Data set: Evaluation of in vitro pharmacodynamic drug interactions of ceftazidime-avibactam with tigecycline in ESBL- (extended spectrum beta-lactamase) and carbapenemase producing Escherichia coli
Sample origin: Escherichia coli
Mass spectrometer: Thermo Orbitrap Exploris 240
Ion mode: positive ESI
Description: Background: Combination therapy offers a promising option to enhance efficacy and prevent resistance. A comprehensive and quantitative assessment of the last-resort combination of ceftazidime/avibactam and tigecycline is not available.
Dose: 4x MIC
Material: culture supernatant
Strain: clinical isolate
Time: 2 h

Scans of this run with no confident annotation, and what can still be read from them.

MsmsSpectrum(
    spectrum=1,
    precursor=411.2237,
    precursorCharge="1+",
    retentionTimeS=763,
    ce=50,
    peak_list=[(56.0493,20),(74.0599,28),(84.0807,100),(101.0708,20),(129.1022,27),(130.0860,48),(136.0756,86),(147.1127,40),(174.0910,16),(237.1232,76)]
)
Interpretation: Likely Thr-Tyr-Lys, CC(O)C(N)C(=O)NC(Cc1ccc(O)cc1)C(=O)NC(CCCCN)C(=O)O or a close isomer (C19H30N4O6, [M+H]+).
Chance of each structure for C19H30N4O6 [M+H]+: Thr-Tyr-Lys, CC(O)C(N)C(=O)NC(Cc1ccc(O)cc1)C(=O)NC(CCCCN)C(=O)O 74%; something else 26%
Annotated peaks: 237.1232 C12H17N2O3+; 174.0910 C11H12NO+; 147.1127 C6H15N2O2+; 136.0756 C8H10NO+; 130.0860 C6H12NO2+; 129.1022 C6H13N2O+; 101.0708 C4H9N2O+; 84.0807 C5H10N+; 74.0599 C3H8NO+; 56.0493 C3H6N+

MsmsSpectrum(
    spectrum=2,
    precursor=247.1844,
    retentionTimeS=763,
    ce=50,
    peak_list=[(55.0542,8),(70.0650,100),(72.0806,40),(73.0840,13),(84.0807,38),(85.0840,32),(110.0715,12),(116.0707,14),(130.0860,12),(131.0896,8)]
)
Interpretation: C11H24N3O3+; most likely C11H23N3O3 as [M+H]+. No structure assigned. Class: Carboxylic acids and derivatives. The selected precursor is its M+1 isotope peak. The spectrum may be mixed.

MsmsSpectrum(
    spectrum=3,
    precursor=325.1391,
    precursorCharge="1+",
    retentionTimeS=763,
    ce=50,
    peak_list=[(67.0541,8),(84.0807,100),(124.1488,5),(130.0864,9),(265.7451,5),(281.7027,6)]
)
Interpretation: Best ion formula, uncertain: C15H21N2O6+.
Annotated peaks: 130.0864 C6H12NO2+; 84.0807 C5H10N+; 67.0541 C5H7+

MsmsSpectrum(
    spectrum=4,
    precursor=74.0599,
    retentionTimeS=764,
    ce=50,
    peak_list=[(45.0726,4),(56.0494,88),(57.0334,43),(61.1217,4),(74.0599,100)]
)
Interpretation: The ion is C3H8NO+.
Chance of each structure for C3H7NO [M+H]+: N-Methylacetamide, CNC(C)=O 13%; Propanamide, CCC(N)=O 13%; 2-aminoprop-2-en-1-ol, C=C(N)CO 11%; Aminoacetone, CC(=O)CN 9%; Acetone oxime, CC(C)=NO 6%; something else 48%
Annotated peaks: 74.0599 C3H8NO+ (precursor); 57.0334 C3H5O+ (loss of NH3); 56.0494 C3H6N+ (loss of H2O)

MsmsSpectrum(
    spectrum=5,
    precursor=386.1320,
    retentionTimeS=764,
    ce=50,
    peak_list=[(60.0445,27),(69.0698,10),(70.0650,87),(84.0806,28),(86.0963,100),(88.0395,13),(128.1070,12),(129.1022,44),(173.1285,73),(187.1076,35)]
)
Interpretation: C12H25N3O9P+; most likely C12H24N3O9P as [M+H]+. No structure assigned.
Chance of each structure for C12H24N3O9P [M+H]+: CC(C)CC(NC(=O)C(N)CO)C(=O)NC(COP(=O)(O)O)C(=O)O (in silico) 7%; CCC(C)C(NC(=O)C(N)CO)C(=O)NC(COP(=O)(O)O)C(=O)O (in silico) 4%; something else 89%
Annotated peaks: 187.1076 C8H15N2O3+; 173.1285 C8H17N2O2+; 129.1022 C6H13N2O+; 128.1070 C7H14NO+; 88.0395 C3H6NO2+; 86.0963 C5H12N+; 84.0806 C5H10N+; 70.0650 C4H8N+; 69.0698 C5H9+; 60.0445 C2H6NO+

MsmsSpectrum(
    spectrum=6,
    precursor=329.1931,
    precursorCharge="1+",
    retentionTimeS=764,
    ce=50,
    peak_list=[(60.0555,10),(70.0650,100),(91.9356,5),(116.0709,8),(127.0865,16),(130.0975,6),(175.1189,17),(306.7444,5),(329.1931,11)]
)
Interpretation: [M+H]+ of C13H24N6O4; a weak lead is H-Gly-Pro-Arg-OH, NCC(=O)N1CCCC1C(=O)NC(CCCN=C(N)N)C(=O)O or something close to it. Class: Polypeptides.
Chance of each structure for C13H24N6O4 [M+H]+: H-Gly-Pro-Arg-OH, NCC(=O)N1CCCC1C(=O)NC(CCCN=C(N)N)C(=O)O 68%; something else 32%
Annotated peaks: 329.1931 C13H25N6O4+ (precursor); 175.1189 C6H15N4O2+; 130.0975 C5H12N3O+; 127.0865 C6H11N2O+; 116.0709 C5H10NO2+; 70.0650 C4H8N+

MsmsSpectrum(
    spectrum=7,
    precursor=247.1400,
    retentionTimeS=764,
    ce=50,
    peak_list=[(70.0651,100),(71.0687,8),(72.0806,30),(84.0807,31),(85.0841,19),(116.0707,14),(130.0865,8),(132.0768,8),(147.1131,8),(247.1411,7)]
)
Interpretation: Best ion formula, uncertain: C9H19N4O4+. The spectrum may be mixed.
Annotated peaks: 247.1411 C9H19N4O4+ (precursor); 147.1131 C6H15N2O2+; 132.0768 C4H10N3O2+; 130.0865 C6H12NO2+; 116.0707 C5H10NO2+; 84.0807 C5H10N+; 72.0806 C4H10N+; 70.0651 C4H8N+

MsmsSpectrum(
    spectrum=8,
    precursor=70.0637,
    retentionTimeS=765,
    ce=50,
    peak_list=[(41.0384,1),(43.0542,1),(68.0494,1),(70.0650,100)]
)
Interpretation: Best ion formula, uncertain: C4H8N+.
Annotated peaks: 70.0650 C4H8N+ (precursor); 43.0542 C3H7+ (loss of HCN); 41.0384 C3H5+ (loss of CH3N)

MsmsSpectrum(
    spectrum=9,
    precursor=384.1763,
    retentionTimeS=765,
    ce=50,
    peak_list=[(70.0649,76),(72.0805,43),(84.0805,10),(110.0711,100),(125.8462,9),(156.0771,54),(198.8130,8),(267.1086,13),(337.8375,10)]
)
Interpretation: Small ions: 110.0711 C5H8N3+, 84.0805 C5H10N+, 72.0805 C4H10N+, 70.0649 C4H8N+. The spectrum may be mixed.

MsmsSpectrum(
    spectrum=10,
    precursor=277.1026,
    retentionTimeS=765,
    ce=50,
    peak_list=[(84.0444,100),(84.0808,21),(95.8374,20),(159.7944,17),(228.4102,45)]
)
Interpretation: [M+H]+ of C10H16N2O7; a weak lead is .gamma.-Glutamyl-L-glutamic Acid, NC(CCC(=O)NC(CCC(=O)O)C(=O)O)C(=O)O or something close to it.
Chance of each structure for C10H16N2O7 [M+H]+: .gamma.-Glutamyl-L-glutamic Acid, NC(CCC(=O)NC(CCC(=O)O)C(=O)O)C(=O)O 15%; Glu-glu, NC(CCC(=O)O)C(=O)NC(CCC(=O)O)C(=O)O 5%; something else 80%
Annotated peaks: 84.0808 C5H10N+; 84.0444 C4H6NO+

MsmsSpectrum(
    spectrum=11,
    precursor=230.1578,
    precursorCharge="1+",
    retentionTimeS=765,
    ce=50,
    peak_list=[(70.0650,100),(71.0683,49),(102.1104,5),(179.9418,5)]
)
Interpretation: The ion is C11H21N2O3+. The selected precursor is its M+1 isotope peak.

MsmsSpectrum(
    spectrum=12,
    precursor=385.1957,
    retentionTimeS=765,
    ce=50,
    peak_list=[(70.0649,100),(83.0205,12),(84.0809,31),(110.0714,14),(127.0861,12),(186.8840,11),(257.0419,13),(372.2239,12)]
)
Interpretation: Small ions: 127.0861 C6H11N2O+, 110.0714 C5H8N3+, 84.0809 C5H10N+, 70.0649 C4H8N+.

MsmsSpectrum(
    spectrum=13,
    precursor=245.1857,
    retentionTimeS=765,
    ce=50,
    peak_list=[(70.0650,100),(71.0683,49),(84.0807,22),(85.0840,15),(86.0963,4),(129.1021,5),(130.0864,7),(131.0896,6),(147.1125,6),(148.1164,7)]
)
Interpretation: C12H25N2O3+; most likely C12H24N2O3 as [M+H]+. No structure assigned. Class: Carboxylic acids and derivatives. The spectrum may be mixed.
Chance of each structure for C12H24N2O3 [M+H]+: 6-amino-2-(hexanoylamino)hexanoic acid, CCCCCC(=O)NC(CCCCN)C(=O)O 11%; Ornithine-C7:0, CCCCCCC(=O)NC(CCCN)C(=O)O 5%; something else 84%
Annotated peaks: 147.1125 C6H15N2O2+ (loss of C6H10O); 130.0864 C6H12NO2+; 129.1021 C6H13N2O+; 86.0963 C5H12N+; 84.0807 C5H10N+; 70.0650 C4H8N+

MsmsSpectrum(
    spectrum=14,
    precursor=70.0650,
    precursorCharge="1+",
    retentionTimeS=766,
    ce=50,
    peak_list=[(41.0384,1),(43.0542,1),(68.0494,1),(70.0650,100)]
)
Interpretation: The ion is C4H8N+.
Annotated peaks: 70.0650 C4H8N+ (precursor); 43.0542 C3H7+ (loss of HCN); 41.0384 C3H5+ (loss of CH3N)

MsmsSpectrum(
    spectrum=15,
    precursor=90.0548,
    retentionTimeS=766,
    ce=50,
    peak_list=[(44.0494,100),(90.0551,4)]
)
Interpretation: [M+H]+ of C3H7NO2; best candidate, uncertain: Alanine, CC(N)C(=O)O. Class: Carboxylic acids and derivatives.
Chance of each structure for C3H7NO2 [M+H]+: Alanine, CC(N)C(=O)O 51%; Sarcosine, CNCC(=O)O 13%; something else 36%
Annotated peaks: 90.0551 C3H8NO2+ (precursor); 44.0494 C2H6N+ (loss of CH2O2)
